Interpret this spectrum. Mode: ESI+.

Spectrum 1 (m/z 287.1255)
129.0184  999 = C5H5O4+; 157.1014  101 = C12H13+; 171.1173  108 = C13H15+; 185.0813  109 = C9H13O4+; 185.0967  119 = C13H13O+; 185.1325  125 = C14H17+; 187.1121  104 = C13H15O+; 199.1122  187 = C14H15O+; 205.1228  118 = C13H17O2+; 213.0917  156 = C14H13O2+; 213.1281  258 = C15H17O+; 227.1068  319 = C15H15O2+; 227.1422  267; 241.1591  104; 255.1018  105; 269.1562  186; 269.1866  162; 287.1263  631 = C15H20NaO4+ (precursor)
Annotation: Best ion formula, uncertain: C15H20NaO4+. Confidence 0.84. Retention time: 5.4 min.

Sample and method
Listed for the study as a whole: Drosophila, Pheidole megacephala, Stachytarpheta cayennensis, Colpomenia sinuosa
Acquired on: Q Exactive
Method: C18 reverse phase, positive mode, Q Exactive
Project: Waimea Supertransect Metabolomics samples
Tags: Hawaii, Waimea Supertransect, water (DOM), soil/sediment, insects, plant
